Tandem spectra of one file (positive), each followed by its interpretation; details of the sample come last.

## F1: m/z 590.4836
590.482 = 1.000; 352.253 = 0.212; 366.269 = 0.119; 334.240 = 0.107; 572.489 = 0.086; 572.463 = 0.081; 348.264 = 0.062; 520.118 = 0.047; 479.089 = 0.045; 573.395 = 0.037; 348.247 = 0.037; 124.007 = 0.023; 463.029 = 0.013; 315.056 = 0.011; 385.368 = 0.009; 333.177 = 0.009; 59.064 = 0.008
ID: Likely formula C33H67NO5S ([M+H]+, ion C33H68NO5S+). Likely class: Fatty Acyls. Estimated probability 0.92. Elutes at 311 s.
Chance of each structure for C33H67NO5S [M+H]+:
  2-(hexadecanoylamino)-3-hydroxyheptadecane-1-sulfonic acid, CCCCCCCCCCCCCCCC(=O)NC(CS(=O)(=O)O)C(O)CCCCCCCCCCCCCC: 30%
  none of these: 70%
Fragment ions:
  m/z 590.482 precursor
  m/z 385.368 C24H49O3+
  m/z 366.269 C18H40NO4S+
  m/z 352.253 C17H38NO4S+
  m/z 334.240 C17H36NO3S+
  m/z 124.007 C2H6NO3S+

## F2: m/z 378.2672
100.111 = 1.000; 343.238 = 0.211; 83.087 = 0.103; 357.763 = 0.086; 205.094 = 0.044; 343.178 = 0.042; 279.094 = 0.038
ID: Tentative formulas, best first: C22H36NO4+ (49% of fragment height). If C22H36NO4+: peaks explained: 100.111 C6H14N+, 83.087 C6H11+. Elutes at 313 s.

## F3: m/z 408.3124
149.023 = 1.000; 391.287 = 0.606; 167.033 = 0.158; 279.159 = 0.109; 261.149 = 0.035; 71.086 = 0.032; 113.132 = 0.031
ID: Likely formula C24H38O4 ([M+NH4]+, ion C24H42NO4+). Likely class: Benzene and substituted derivatives. Estimated probability 0.87. Elutes at 313 s.
Chance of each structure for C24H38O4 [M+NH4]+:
  Bis(2-ethylhexyl) terephthalate, CCCCC(CC)COC(=O)c1ccc(C(=O)OCC(CC)CCCC)cc1: 30%
  bis(2-ethylhexyl) benzene-1,3-dicarboxylate, CCCCC(CC)COC(=O)c1cccc(C(=O)OCC(CC)CCCC)c1: 9%
  dioctyl benzene-1,4-dicarboxylate, CCCCCCCCOC(=O)c1ccc(C(=O)OCCCCCCCC)cc1: 6%
  bis(6-methylheptyl) benzene-1,3-dicarboxylate, CC(C)CCCCCOC(=O)c1cccc(C(=O)OCCCCCC(C)C)c1: 4%
  dioctyl benzene-1,3-dicarboxylate, CCCCCCCCOC(=O)c1cccc(C(=O)OCCCCCCCC)c1: 4%
  none of these: 47%
Fragment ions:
  m/z 391.287 C24H39O4+ loss of NH3
  m/z 279.159 C16H23O4+
  m/z 167.033 C8H7O4+
  m/z 149.023 C8H5O3+

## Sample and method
Sample origin: Mus musculus
Time: 24 weeks of age
Strain: C57BL/6
Material: plasma
Treatment: high-fat diet plus streptozotocin, diet reversed to control
Dataset: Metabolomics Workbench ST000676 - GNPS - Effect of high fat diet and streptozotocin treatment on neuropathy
